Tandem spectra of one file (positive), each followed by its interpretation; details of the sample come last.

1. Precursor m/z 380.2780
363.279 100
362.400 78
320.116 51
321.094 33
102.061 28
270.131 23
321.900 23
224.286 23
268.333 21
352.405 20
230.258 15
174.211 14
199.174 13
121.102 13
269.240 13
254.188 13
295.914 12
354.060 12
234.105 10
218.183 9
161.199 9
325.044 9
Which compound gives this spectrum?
Tentative composition C22H38NO4+. It comes off at 5057 s.

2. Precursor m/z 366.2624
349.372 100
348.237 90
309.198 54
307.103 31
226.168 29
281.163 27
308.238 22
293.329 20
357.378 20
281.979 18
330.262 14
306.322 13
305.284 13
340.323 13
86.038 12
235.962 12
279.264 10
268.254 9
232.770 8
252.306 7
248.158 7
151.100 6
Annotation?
Tentative composition C21H36NO4+. A better scan would help confirm this. Some main peaks are unassigned, so the spectrum may be mixed. It comes off at 5089 s.

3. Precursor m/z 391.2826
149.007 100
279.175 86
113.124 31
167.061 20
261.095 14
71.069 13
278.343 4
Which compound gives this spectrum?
Tentative composition C24H39O4+. A better scan would help confirm this. Some main peaks are unassigned, so the spectrum may be mixed. It comes off at 5114 s.

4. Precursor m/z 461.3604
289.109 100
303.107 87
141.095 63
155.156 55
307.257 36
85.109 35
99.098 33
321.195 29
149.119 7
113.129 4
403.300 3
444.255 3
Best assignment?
Tentative composition C29H49O4+. Another ion of the same compound would help confirm this. Some main peaks are unassigned, so the spectrum may be mixed. It comes off at 5065 s.

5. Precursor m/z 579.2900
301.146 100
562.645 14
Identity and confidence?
Tentative composition C32H44NaO8+. A better scan would help confirm this. It comes off at 5123 s.

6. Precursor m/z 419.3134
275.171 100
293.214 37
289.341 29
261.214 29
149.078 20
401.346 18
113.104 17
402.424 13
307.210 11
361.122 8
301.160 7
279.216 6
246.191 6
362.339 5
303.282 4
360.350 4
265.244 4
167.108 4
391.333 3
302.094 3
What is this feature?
Tentative composition C26H43O4+. A better scan would help confirm this. Some main peaks are unassigned, so the spectrum may be mixed. It comes off at 5053 s.

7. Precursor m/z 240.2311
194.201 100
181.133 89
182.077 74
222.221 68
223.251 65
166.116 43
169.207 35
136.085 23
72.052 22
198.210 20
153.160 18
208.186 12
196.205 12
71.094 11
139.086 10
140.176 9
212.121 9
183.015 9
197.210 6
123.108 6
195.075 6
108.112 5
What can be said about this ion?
C15H30NO+; most likely C15H29NO as [M+H]+. No structure assigned. It comes off at 5074 s.

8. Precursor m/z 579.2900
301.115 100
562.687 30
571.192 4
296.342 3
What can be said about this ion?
Tentative composition C32H44NaO8+. A better scan would help confirm this. Some main peaks are unassigned, so the spectrum may be mixed. It comes off at 5059 s.

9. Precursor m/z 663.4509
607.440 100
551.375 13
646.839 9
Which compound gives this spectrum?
Composition C42H64O4P+; not identified further. A better scan would help confirm this. Some main peaks are unassigned, so the spectrum may be mixed. It comes off at 5095 s.

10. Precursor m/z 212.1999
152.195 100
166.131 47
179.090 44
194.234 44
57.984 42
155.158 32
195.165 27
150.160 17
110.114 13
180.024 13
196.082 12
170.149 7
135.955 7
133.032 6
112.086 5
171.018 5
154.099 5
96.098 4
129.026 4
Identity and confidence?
Tentative composition C13H26NO+. Some main peaks are unassigned, so the spectrum may be mixed. It comes off at 5108 s.

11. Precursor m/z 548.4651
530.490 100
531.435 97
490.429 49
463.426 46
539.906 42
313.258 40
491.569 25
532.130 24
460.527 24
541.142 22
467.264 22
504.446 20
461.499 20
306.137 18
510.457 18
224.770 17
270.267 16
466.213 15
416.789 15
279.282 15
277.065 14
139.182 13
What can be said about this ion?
Tentative composition C34H62NO4+. A better scan would help confirm this. It comes off at 5055 s.

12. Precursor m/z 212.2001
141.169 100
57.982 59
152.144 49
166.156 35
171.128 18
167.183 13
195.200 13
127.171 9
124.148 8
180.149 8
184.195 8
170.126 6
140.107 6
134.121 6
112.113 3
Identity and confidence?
Tentative composition C13H26NO+. A better scan would help confirm this. Some main peaks are unassigned, so the spectrum may be mixed. It comes off at 5044 s.

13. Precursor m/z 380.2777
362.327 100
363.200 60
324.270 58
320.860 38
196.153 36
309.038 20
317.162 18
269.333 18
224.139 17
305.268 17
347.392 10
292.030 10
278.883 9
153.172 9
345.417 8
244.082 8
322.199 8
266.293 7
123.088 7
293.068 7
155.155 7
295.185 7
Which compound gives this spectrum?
Tentative composition C22H38NO4+. Some main peaks are unassigned, so the spectrum may be mixed. It comes off at 5121 s.

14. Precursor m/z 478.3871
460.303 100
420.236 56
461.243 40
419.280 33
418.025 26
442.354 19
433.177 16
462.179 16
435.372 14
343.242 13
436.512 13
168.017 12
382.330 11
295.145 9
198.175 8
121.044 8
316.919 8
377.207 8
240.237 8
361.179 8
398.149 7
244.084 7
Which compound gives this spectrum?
Tentative composition C29H52NO4+. A better scan would help confirm this. It comes off at 5092 s.

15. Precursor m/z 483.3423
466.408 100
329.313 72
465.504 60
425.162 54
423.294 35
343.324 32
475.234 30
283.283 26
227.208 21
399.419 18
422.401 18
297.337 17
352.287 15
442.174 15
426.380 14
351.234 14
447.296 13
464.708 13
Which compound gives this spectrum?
Tentative composition C29H48NaO4+. Another ion of the same compound would help confirm this. It comes off at 5069 s.

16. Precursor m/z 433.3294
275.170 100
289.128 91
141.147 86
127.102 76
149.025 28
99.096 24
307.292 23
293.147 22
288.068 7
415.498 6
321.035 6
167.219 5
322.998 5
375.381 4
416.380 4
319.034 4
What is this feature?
Tentative composition C27H45O4+. A better scan would help confirm this. Some main peaks are unassigned, so the spectrum may be mixed. It comes off at 5099 s.

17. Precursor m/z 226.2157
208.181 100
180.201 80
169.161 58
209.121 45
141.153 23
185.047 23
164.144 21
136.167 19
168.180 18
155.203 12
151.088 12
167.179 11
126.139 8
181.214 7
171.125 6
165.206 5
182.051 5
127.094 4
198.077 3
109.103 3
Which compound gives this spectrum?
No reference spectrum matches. Formula: undetermined. By mass alone: 167.179 C12H23+. It comes off at 5073 s.

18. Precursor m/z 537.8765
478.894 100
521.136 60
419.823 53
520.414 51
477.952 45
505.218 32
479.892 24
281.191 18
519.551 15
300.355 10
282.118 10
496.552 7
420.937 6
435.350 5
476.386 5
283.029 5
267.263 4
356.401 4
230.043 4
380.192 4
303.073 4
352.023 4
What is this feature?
Likely inorganic or metal-containing ion. A better scan would help confirm this. It comes off at 5097 s.

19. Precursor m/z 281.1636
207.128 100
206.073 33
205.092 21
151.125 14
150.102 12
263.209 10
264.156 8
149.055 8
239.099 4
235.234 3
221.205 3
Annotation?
Tentative composition C18H21N2O+. A better scan would help confirm this. Some main peaks are unassigned, so the spectrum may be mixed. It comes off at 5086 s.

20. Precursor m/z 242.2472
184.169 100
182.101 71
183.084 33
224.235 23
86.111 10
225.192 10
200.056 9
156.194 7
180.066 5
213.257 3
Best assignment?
Tentative composition C15H32NO+. It comes off at 5038 s.

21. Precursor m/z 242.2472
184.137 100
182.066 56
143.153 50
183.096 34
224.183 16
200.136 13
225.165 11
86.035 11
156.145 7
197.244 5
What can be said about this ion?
Tentative composition C15H32NO+. A better scan would help confirm this. Some main peaks are unassigned, so the spectrum may be mixed. It comes off at 5102 s.

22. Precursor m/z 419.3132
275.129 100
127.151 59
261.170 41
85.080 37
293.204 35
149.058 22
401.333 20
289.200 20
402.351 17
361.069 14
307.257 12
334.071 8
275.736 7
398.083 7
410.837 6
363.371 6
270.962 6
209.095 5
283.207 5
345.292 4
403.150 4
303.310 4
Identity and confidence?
Tentative composition C26H43O4+. A better scan would help confirm this. Some main peaks are unassigned, so the spectrum may be mixed. It comes off at 5117 s.

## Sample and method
Organism: Homo sapiens
MS platform: LTQ Orbitrap Velos
Treatment: icMERS-CoV infection
Time: 12 h
Method: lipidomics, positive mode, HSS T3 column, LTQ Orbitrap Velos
Material: primary human microvascular endothelial cells
Extract: MPLEx chloroform phase (lipids)
Data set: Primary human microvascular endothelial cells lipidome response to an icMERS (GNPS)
Tags: omics, lipidomics, MERS-CoV
MassIVE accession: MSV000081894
